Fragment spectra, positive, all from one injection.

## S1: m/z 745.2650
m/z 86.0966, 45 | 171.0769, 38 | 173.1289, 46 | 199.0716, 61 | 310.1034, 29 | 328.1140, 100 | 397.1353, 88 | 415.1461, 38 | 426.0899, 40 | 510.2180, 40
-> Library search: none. No confident formula. Low-mass fragments fit 86.0966 C5H12N+. RT 1.3 min.

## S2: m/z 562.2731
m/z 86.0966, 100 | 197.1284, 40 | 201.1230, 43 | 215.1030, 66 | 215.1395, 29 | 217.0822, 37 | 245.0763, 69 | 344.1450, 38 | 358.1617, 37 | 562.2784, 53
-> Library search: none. No confident formula. Low-mass fragments fit 86.0966 C5H12N+. RT 1.2 min.

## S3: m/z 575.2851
m/z 120.0809, 81 "C8H10N+" | 133.0611, 23 "C4H9N2O3+" | 216.0988, 19 "C8H14N3O4+" | 217.1339, 100 "C13H17N2O+" | 226.1191, 44 "C10H16N3O3+" | 244.0937, 25 "C9H14N3O5+" | 245.1286, 50 "C14H17N2O2+" | 331.1612, 72 "C13H23N4O6+" | 428.2148, 66 "C18H30N5O7+" | 575.2862, 45 "C27H39N6O8+ precursor"
-> [M+H]+ of C27H38N6O8; probably NC(=O)CCC(NC(=O)C1CCCN1C(=O)C1CCCN1C(=O)C(N)Cc1ccccc1)C(=O)NC(CO)C(=O)O or a near isomer. Likely class: Polypeptides. RT 1.1 min.
Possible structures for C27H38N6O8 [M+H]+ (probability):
- NC(=O)CCC(NC(=O)C1CCCN1C(=O)C1CCCN1C(=O)C(N)Cc1ccccc1)C(=O)NC(CO)C(=O)O: 79%
- other: 21%

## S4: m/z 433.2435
m/z 84.0811, 2 "C5H10N+" | 86.0964, 4 "C5H12N+" | 110.0711, 2 "C5H8N3+" | 129.1022, 3 "C6H13N2O+" | 138.0528, 14 "C5H9NNaO2+" | 235.1056, 6 "C10H16N2NaO3+" | 237.1209, 1 | 239.1369, 13 "C10H20N2NaO3+" | 336.1895, 35 "C15H27N3NaO4+" | 433.2428, 100 "C20H34N4NaO5+ precursor"
-> Tentatively CC(C)C(N)C(=O)NC(C(=O)N1CCCC1C(=O)N1CCCC1C(=O)O)C(C)C or a related isomer (C20H34N4O5, [M+Na]+). Likely class: Polypeptides. RT 1.1 min.
Possible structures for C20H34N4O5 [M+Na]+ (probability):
- CC(C)C(N)C(=O)NC(C(=O)N1CCCC1C(=O)N1CCCC1C(=O)O)C(C)C: 66%
- other: 34%

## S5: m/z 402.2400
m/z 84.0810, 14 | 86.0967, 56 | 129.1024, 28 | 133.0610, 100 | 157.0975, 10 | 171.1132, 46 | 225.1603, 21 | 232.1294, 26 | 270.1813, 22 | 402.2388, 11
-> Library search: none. Ranked ion formulas (unconfirmed): C22H32N3O4+ (90% of fragment height). Low-mass fragments fit 157.0975 C7H13N2O2+, 86.0967 C5H12N+, 84.0810 C5H10N+. RT 1.0 min.

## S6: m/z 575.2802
m/z 120.0809, 90 "C8H10N+" | 133.0610, 20 "C4H9N2O3+" | 216.0981, 26 "C8H14N3O4+" | 217.1338, 100 "C13H17N2O+" | 226.1188, 44 "C10H16N3O3+" | 244.0935, 25 "C9H14N3O5+" | 245.1289, 61 "C14H17N2O2+" | 331.1610, 73 "C13H23N4O6+" | 428.2142, 85 "C18H30N5O7+" | 575.2817, 55 "C27H39N6O8+ precursor"
-> [M+H]+ of C27H38N6O8; probably NC(=O)CCC(NC(=O)C1CCCN1C(=O)C1CCCN1C(=O)C(N)Cc1ccccc1)C(=O)NC(CO)C(=O)O or a near isomer. Likely class: Polypeptides. RT 1.2 min.
Possible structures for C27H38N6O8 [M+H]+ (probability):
- NC(=O)CCC(NC(=O)C1CCCN1C(=O)C1CCCN1C(=O)C(N)Cc1ccccc1)C(=O)NC(CO)C(=O)O: 79%
- other: 21%

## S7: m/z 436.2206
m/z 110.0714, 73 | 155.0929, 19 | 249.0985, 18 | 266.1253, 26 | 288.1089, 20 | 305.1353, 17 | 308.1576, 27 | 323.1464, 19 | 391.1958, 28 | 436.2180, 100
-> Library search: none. No confident formula. RT 1.1 min.

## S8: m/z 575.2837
m/z 98.0602, 18 "C5H8NO+" | 120.0808, 97 "C8H10N+" | 216.0985, 17 "C8H14N3O4+" | 217.1339, 100 "C13H17N2O+" | 226.1191, 50 "C10H16N3O3+" | 244.0928, 16 "C9H14N3O5+" | 245.1284, 57 "C14H17N2O2+" | 331.1611, 69 "C13H23N4O6+" | 428.2142, 68 "C18H30N5O7+" | 575.2807, 61 "C27H39N6O8+ precursor"
-> [M+H]+ of C27H38N6O8; probably NC(=O)CCC(NC(=O)C1CCCN1C(=O)C1CCCN1C(=O)C(N)Cc1ccccc1)C(=O)NC(CO)C(=O)O or a near isomer. Likely class: Polypeptides. RT 1.2 min.
Possible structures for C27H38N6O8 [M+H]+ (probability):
- NC(=O)CCC(NC(=O)C1CCCN1C(=O)C1CCCN1C(=O)C(N)Cc1ccccc1)C(=O)NC(CO)C(=O)O: 79%
- other: 21%

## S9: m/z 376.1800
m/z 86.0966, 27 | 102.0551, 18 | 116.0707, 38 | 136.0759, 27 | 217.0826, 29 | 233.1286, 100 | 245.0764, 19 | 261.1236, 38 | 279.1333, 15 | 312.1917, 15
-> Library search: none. No confident formula. Low-mass fragments fit 136.0759 C8H10NO+, 116.0707 C5H10NO2+, 102.0551 C4H8NO2+, 86.0966 C5H12N+. RT 1.1 min.

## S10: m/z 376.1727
m/z 84.0447, 19 "C4H6NO+" | 86.0966, 60 "C5H12N+" | 102.0551, 17 "C4H8NO2+" | 116.0707, 34 "C5H10NO2+" | 132.1020, 33 "C6H14NO2+" | 136.0758, 30 "C8H10NO+" | 217.0824, 35 "C8H13N2O5+" | 233.1287, 100 "C13H17N2O2+" | 245.0768, 23 "C9H13N2O6+" | 261.1234, 36 "C14H17N2O3+"
-> C15H26N3O8+; most likely C15H25N3O8 as [M+H]+. No structure assigned. RT 1.0 min.

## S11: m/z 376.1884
m/z 84.0810, 4 "C5H10N+" | 86.0966, 5 "C5H12N+" | 102.0554, 5 "C4H8NO2+" | 116.0707, 28 "C5H10NO2+" | 136.0759, 32 "C8H10NO+" | 217.0820, 6 "C8H13N2O5+" | 233.1287, 100 "C13H17N2O2+" | 261.1234, 39 "C14H17N2O3+" | 279.1335, 12 "C14H19N2O4+" | 376.1923, 7
-> [M+H]+ of C19H25N3O5; probably Pro-Tyr-Pro, O=C(NC(Cc1ccc(O)cc1)C(=O)N1CCCC1C(=O)O)C1CCCN1 or a near isomer. RT 1.2 min.
Possible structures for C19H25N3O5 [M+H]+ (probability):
- Pro-Tyr-Pro, O=C(NC(Cc1ccc(O)cc1)C(=O)N1CCCC1C(=O)O)C1CCCN1: 72%
- other: 28%

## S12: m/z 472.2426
m/z 84.0446, 31 "C4H6NO+" | 102.0550, 65 "C4H8NO2+" | 129.1023, 32 "C6H13N2O+" | 180.1132, 48 "C9H14N3O+" | 181.0974, 54 "C9H13N2O2+" | 183.1131, 74 "C9H15N2O2+" | 208.1083, 100 "C10H14N3O2+" | 209.0923, 39 "C10H13N2O3+" | 229.1186, 82 "C10H17N2O4+" | 454.2298, 83 "C20H32N5O7+"
-> Best ion formula, uncertain: C20H34N5O8+. This scan alone may not settle the call. RT 1.3 min.

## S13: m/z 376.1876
m/z 116.0707, 28 "C5H10NO2+" | 136.0758, 32 "C8H10NO+" | 233.1287, 100 "C13H17N2O2+" | 261.1234, 36 "C14H17N2O3+" | 279.1338, 10 "C14H19N2O4+" | 376.1862, 4 "C19H26N3O5+ precursor"
-> [M+H]+ of C19H25N3O5; probably Pro-Tyr-Pro, O=C(NC(Cc1ccc(O)cc1)C(=O)N1CCCC1C(=O)O)C1CCCN1 or a near isomer. RT 1.3 min.
Possible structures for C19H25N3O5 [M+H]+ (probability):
- Pro-Tyr-Pro, O=C(NC(Cc1ccc(O)cc1)C(=O)N1CCCC1C(=O)O)C1CCCN1: 73%
- other: 27%

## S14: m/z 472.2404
m/z 84.0445, 32 "C4H6NO+" | 102.0551, 64 "C4H8NO2+" | 180.1133, 47 "C9H14N3O+" | 181.0973, 53 "C9H13N2O2+" | 183.1130, 63 "C9H15N2O2+" | 208.1083, 100 "C10H14N3O2+" | 209.0923, 42 "C10H13N2O3+" | 229.1185, 89 "C10H17N2O4+" | 338.1346, 31 "C15H20N3O6+" | 454.2300, 88 "C20H32N5O7+"
-> C20H34N5O8+; most likely C20H33N5O8 as [M+H]+. No structure assigned. RT 1.0 min.
Possible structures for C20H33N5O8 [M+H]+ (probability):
- CC(C)C(NC(=O)C(CCC(=O)O)NC(=O)C1CCCN1C(=O)C(N)CCC(N)=O)C(=O)O (in silico): 13%
- CC(C)C(NC(=O)C(CCC(=O)O)NC(=O)C(CCC(N)=O)NC(=O)C1CCCN1)C(=O)O (in silico): 3%
- other: 84%

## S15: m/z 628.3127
m/z 84.0809, 36 "C5H10N+" | 104.0529, 61 "C4H10NS+" | 110.0715, 6 "C5H8N3+" | 129.1025, 53 "C6H13N2O+" | 130.0864, 16 "C6H12NO2+" | 147.1130, 43 "C6H15N2O2+" | 226.1551, 27 "C11H20N3O2+" | 244.1654, 85 "C11H22N3O3+" | 314.1167, 39 | 628.3121, 100 "C27H46N7O8S+ precursor"
-> C27H46N7O8S+; most likely C27H45N7O8S as [M+H]+. No structure assigned. Likely class: Polypeptides. RT 1.2 min.
Possible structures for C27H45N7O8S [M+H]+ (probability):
- CSCCC(NC(=O)C(C)NC(=O)C1CCC(=O)N1)C(=O)NC(C)C(=O)N1CCCC1C(=O)NC(CCCCN)C(=O)O (in silico): 14%
- other: 86%

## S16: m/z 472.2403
m/z 84.0445, 41 "C4H6NO+" | 102.0551, 75 "C4H8NO2+" | 129.1023, 45 "C6H13N2O+" | 180.1133, 49 "C9H14N3O+" | 181.0975, 62 "C9H13N2O2+" | 183.1130, 72 "C9H15N2O2+" | 208.1083, 94 "C10H14N3O2+" | 209.0924, 53 "C10H13N2O3+" | 229.1186, 93 "C10H17N2O4+" | 454.2301, 100 "C20H32N5O7+"
-> C20H34N5O8+; most likely C20H33N5O8 as [M+H]+. No structure assigned. RT 1.3 min.
Possible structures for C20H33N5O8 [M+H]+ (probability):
- CC(C)C(NC(=O)C(CCC(=O)O)NC(=O)C1CCCN1C(=O)C(N)CCC(N)=O)C(=O)O (in silico): 13%
- CC(C)C(NC(=O)C(CCC(=O)O)NC(=O)C(CCC(N)=O)NC(=O)C1CCCN1)C(=O)O (in silico): 3%
- other: 84%

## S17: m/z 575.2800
m/z 98.0603, 17 "C5H8NO+" | 120.0808, 100 "C8H10N+" | 126.0551, 17 "C6H8NO2+" | 216.0981, 17 "C8H14N3O4+" | 217.1340, 95 "C13H17N2O+" | 226.1191, 62 "C10H16N3O3+" | 245.1285, 63 "C14H17N2O2+" | 331.1614, 64 "C13H23N4O6+" | 428.2144, 90 "C18H30N5O7+" | 575.2812, 59 "C27H39N6O8+ precursor"
-> [M+H]+ of C27H38N6O8; probably NC(=O)CCC(NC(=O)C1CCCN1C(=O)C1CCCN1C(=O)C(N)Cc1ccccc1)C(=O)NC(CO)C(=O)O or a near isomer. Likely class: Polypeptides. RT 1.2 min.
Possible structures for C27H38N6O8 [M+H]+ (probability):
- NC(=O)CCC(NC(=O)C1CCCN1C(=O)C1CCCN1C(=O)C(N)Cc1ccccc1)C(=O)NC(CO)C(=O)O: 79%
- other: 21%

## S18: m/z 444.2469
m/z 84.0447, 4 "C4H6NO+" | 84.0810, 14 "C5H10N+" | 86.0965, 20 "C5H12N+" | 129.1025, 13 "C6H13N2O+" | 130.0504, 13 "C5H8NO3+" | 147.0765, 36 "C5H11N2O3+" | 173.1287, 15 "C8H17N2O2+" | 227.1032, 5 "C10H15N2O4+" | 229.1553, 6 "C11H21N2O3+" | 244.1293, 100 "C10H18N3O4+"
-> C19H34N5O7+; most likely C19H33N5O7 as [M+H]+. No structure assigned. This scan alone may not settle the call. RT 1.2 min.
Possible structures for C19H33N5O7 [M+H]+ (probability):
- CCC(C)C(NC(=O)C(N)CO)C(=O)N1CCCC1C(=O)NC(CCC(N)=O)C(=O)O (in silico): 5%
- CC(C)CC(NC(=O)C(N)CO)C(=O)N1CCCC1C(=O)NC(CCC(N)=O)C(=O)O (in silico): 5%
- other: 90%

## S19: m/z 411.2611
m/z 84.0447, 8 "C4H6NO+" | 84.0811, 33 "C5H10N+" | 86.0965, 9 "C5H12N+" | 110.0715, 25 "C5H8N3+" | 116.0708, 9 "C5H10NO2+" | 129.1024, 28 "C6H13N2O+" | 189.1273, 5 "C13H17O+" | 213.1232, 100 "C10H17N2O3+" | 264.1672, 6 | 310.1719, 7
-> Tentatively CC(C)C(N)C(=O)NC(C(=O)N1CCCC1C(=O)N1CCCC1C(=O)O)C(C)C or a related isomer (C20H34N4O5, [M+H]+). RT 1.4 min.
Possible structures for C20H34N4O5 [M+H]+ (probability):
- CC(C)C(N)C(=O)NC(C(=O)N1CCCC1C(=O)N1CCCC1C(=O)O)C(C)C: 66%
- other: 34%

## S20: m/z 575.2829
m/z 98.0602, 15 "C5H8NO+" | 120.0809, 83 "C8H10N+" | 216.0984, 19 "C8H14N3O4+" | 217.1340, 100 "C13H17N2O+" | 226.1189, 44 "C10H16N3O3+" | 245.1286, 58 "C14H17N2O2+" | 331.1613, 67 "C13H23N4O6+" | 428.2145, 81 "C18H30N5O7+" | 470.2407, 13 "C24H32N5O5+" | 575.2817, 56 "C27H39N6O8+ precursor"
-> [M+H]+ of C27H38N6O8; probably NC(=O)CCC(NC(=O)C1CCCN1C(=O)C1CCCN1C(=O)C(N)Cc1ccccc1)C(=O)NC(CO)C(=O)O or a near isomer. Likely class: Polypeptides. RT 1.3 min.
Possible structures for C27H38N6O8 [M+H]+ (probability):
- NC(=O)CCC(NC(=O)C1CCCN1C(=O)C1CCCN1C(=O)C(N)Cc1ccccc1)C(=O)NC(CO)C(=O)O: 78%
- other: 22%

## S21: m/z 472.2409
m/z 84.0445, 36 "C4H6NO+" | 102.0550, 66 "C4H8NO2+" | 180.1133, 50 "C9H14N3O+" | 181.0973, 59 "C9H13N2O2+" | 183.1130, 70 "C9H15N2O2+" | 208.1082, 100 "C10H14N3O2+" | 209.0924, 46 "C10H13N2O3+" | 229.1185, 96 "C10H17N2O4+" | 338.1344, 32 "C15H20N3O6+" | 454.2300, 100 "C20H32N5O7+"
-> C20H34N5O8+; most likely C20H33N5O8 as [M+H]+. No structure assigned. RT 1.1 min.
Possible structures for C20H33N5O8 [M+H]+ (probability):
- CC(C)C(NC(=O)C(CCC(=O)O)NC(=O)C1CCCN1C(=O)C(N)CCC(N)=O)C(=O)O (in silico): 13%
- CC(C)C(NC(=O)C(CCC(=O)O)NC(=O)C(CCC(N)=O)NC(=O)C1CCCN1)C(=O)O (in silico): 3%
- other: 84%

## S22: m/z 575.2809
m/z 120.0808, 88 "C8H10N+" | 133.0613, 28 "C4H9N2O3+" | 216.0979, 33 "C8H14N3O4+" | 217.1339, 100 "C13H17N2O+" | 226.1187, 47 "C10H16N3O3+" | 244.0925, 32 "C9H14N3O5+" | 245.1287, 65 "C14H17N2O2+" | 331.1616, 62 "C13H23N4O6+" | 428.2138, 79 "C18H30N5O7+" | 575.2836, 62 "C27H39N6O8+ precursor"
-> [M+H]+ of C27H38N6O8; probably NC(=O)CCC(NC(=O)C1CCCN1C(=O)C1CCCN1C(=O)C(N)Cc1ccccc1)C(=O)NC(CO)C(=O)O or a near isomer. Likely class: Polypeptides. RT 1.1 min.
Possible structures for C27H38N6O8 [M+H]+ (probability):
- NC(=O)CCC(NC(=O)C1CCCN1C(=O)C1CCCN1C(=O)C(N)Cc1ccccc1)C(=O)NC(CO)C(=O)O: 79%
- other: 21%

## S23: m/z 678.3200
m/z 147.0764, 30 "C5H11N2O3+" | 217.0728, 15 "C10H9N4O2+" | 235.0829, 81 "C10H11N4O3+" | 244.1296, 91 | 304.1036, 100 | 322.1149, 56 | 407.2034, 21 | 417.1891, 39 | 435.1986, 39 | 678.3236, 32 "C29H44N9O10+ precursor"
-> Best ion formula, uncertain: C29H44N9O10+. Likely class: Polypeptides. RT 1.3 min.

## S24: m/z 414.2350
m/z 84.0810, 10 "C5H10N+" | 86.0966, 13 "C5H12N+" | 129.1022, 10 "C6H13N2O+" | 130.0501, 9 "C5H8NO3+" | 143.1182, 8 "C7H15N2O+" | 147.0766, 35 "C5H11N2O3+" | 157.1339, 5 "C8H17N2O+" | 226.1186, 4 | 227.1033, 9 "C10H15N2O4+" | 244.1293, 100 "C10H18N3O4+"
-> C18H32N5O6+; most likely C18H31N5O6 as [M+H]+. No structure assigned. Likely class: Polypeptides. This scan alone may not settle the call. RT 1.0 min.

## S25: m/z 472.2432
m/z 84.0446, 37 "C4H6NO+" | 102.0551, 69 "C4H8NO2+" | 180.1133, 45 "C9H14N3O+" | 181.0974, 54 "C9H13N2O2+" | 183.1131, 66 "C9H15N2O2+" | 208.1083, 95 "C10H14N3O2+" | 209.0924, 41 "C10H13N2O3+" | 229.1186, 100 "C10H17N2O4+" | 338.1347, 31 "C15H20N3O6+" | 454.2305, 89 "C20H32N5O7+"
-> Best ion formula, uncertain: C20H34N5O8+. This scan alone may not settle the call. RT 1.2 min.

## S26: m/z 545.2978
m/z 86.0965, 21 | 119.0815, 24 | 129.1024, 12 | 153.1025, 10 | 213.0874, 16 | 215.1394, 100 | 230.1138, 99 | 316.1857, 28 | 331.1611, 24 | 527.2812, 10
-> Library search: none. No confident formula. Low-mass fragments fit 153.1025 C8H13N2O+, 119.0815 C4H11N2O2+, 86.0965 C5H12N+. RT 1.1 min.

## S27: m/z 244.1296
m/z 84.0445, 5 "C4H6NO+" | 84.0809, 5 "C5H10N+" | 86.0966, 4 "C5H12N+" | 130.0500, 41 "C5H8NO3+" | 142.0501, 13 "C6H8NO3+" | 147.0765, 100 "C5H11N2O3+" | 169.0860, 12 "C9H13O3+" | 198.1124, 25 | 227.1029, 17 "C10H15N2O4+" | 244.1308, 77 "C10H18N3O4+ precursor"
-> Tentatively Pro-Gln, NC(=O)CCC(NC(=O)C1CCCN1)C(=O)O or a related isomer (C10H17N3O4, [M+H]+). Likely class: Carboxylic acids and derivatives. RT 1.2 min.
Possible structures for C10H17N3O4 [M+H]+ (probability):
- Pro-Gln, NC(=O)CCC(NC(=O)C1CCCN1)C(=O)O: 66%
- other: 34%

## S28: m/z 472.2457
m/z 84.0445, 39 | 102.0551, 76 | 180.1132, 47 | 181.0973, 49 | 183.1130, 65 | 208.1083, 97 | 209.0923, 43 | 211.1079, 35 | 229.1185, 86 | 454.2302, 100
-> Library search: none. No confident formula. Low-mass fragments fit 102.0551 C4H8NO2+, 84.0445 C4H6NO+. RT 1.2 min.

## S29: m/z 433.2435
m/z 84.0810, 2 "C5H10N+" | 86.0966, 3 "C5H12N+" | 110.0714, 1 | 129.1021, 2 "C6H13N2O+" | 138.0526, 14 "C5H9NNaO2+" | 173.1290, 1 "C8H17N2O2+" | 235.1053, 6 | 239.1364, 13 | 336.1893, 33 "C15H27N3NaO4+" | 433.2427, 100 "C20H34N4NaO5+ precursor"
-> Tentatively CC(C)C(N)C(=O)NC(C(=O)N1CCCC1C(=O)N1CCCC1C(=O)O)C(C)C or a related isomer (C20H34N4O5, [M+Na]+). Likely class: Polypeptides. RT 1.2 min.
Possible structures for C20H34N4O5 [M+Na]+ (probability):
- CC(C)C(N)C(=O)NC(C(=O)N1CCCC1C(=O)N1CCCC1C(=O)O)C(C)C: 66%
- other: 34%

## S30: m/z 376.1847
m/z 86.0966, 12 "C5H12N+" | 102.0550, 9 "C4H8NO2+" | 116.0707, 36 "C5H10NO2+" | 136.0758, 34 "C8H10NO+" | 181.0606, 9 "C8H9N2O3+" | 217.0824, 21 "C8H13N2O5+" | 233.1287, 100 "C13H17N2O2+" | 245.0775, 11 | 261.1233, 41 "C14H17N2O3+" | 279.1340, 13 "C14H19N2O4+"
-> Tentatively Pro-Tyr-Pro, O=C(NC(Cc1ccc(O)cc1)C(=O)N1CCCC1C(=O)O)C1CCCN1 or a related isomer (C19H25N3O5, [M+H]+). RT 1.1 min.
Possible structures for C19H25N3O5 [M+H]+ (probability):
- Pro-Tyr-Pro, O=C(NC(Cc1ccc(O)cc1)C(=O)N1CCCC1C(=O)O)C1CCCN1: 69%
- other: 31%

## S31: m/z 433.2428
m/z 84.0809, 1 "C5H10N+" | 86.0967, 2 "C5H12N+" | 129.1023, 2 "C6H13N2O+" | 138.0527, 13 "C5H9NNaO2+" | 140.0685, 1 | 235.1057, 5 "C10H16N2NaO3+" | 239.1369, 12 "C10H20N2NaO3+" | 336.1895, 33 "C15H27N3NaO4+" | 405.2480, 1 "C19H34N4NaO4+" | 433.2426, 100 "C20H34N4NaO5+ precursor"
-> Tentatively CC(C)C(N)C(=O)NC(C(=O)N1CCCC1C(=O)N1CCCC1C(=O)O)C(C)C or a related isomer (C20H34N4O5, [M+Na]+). Likely class: Polypeptides. RT 1.3 min.
Possible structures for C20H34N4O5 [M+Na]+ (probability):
- CC(C)C(N)C(=O)NC(C(=O)N1CCCC1C(=O)N1CCCC1C(=O)O)C(C)C: 67%
- other: 33%

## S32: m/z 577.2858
m/z 84.0810, 42 "C5H10N+" | 101.0710, 16 "C4H9N2O+" | 129.1022, 49 "C6H13N2O+" | 130.0864, 35 "C6H12NO2+" | 147.1129, 41 "C6H15N2O2+" | 173.1286, 84 "C8H17N2O2+" | 201.1235, 19 "C9H17N2O3+" | 262.1398, 56 "C10H20N3O5+" | 377.1672, 32 "C14H25N4O8+" | 577.2838, 100 "C23H41N6O11+ precursor"
-> C23H41N6O11+; most likely C23H40N6O11 as [M+H]+. No structure assigned. Likely class: Carboxylic acids and derivatives. This scan alone may not settle the call. RT 1.0 min.
Possible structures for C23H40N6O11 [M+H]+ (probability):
- CC(C)C(NC(=O)C(N)C(C)O)C(=O)NC(CC(=O)O)C(=O)NC(CC(=O)O)C(=O)NC(CCCCN)C(=O)O (in silico): 11%
- other: 89%

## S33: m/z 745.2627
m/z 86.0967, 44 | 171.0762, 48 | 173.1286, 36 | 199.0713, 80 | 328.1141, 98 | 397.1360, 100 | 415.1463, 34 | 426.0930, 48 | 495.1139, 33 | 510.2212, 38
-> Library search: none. No confident formula. Low-mass fragments fit 171.0762 C7H11N2O3+, 86.0967 C5H12N+. RT 1.3 min.

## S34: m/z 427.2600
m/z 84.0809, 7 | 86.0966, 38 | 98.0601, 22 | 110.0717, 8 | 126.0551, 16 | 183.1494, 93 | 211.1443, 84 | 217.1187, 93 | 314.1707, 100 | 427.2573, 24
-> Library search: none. No confident formula. Low-mass fragments fit 86.0966 C5H12N+, 84.0809 C5H10N+. RT 1.1 min.

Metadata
Species: Bacillus subtilis
Instrument: Q Exactive
Medium: LB
Material: whole cells
Strain: NCBI 3610
Genotype: wild type
Study: Bacilus subtilis fungus interaction II
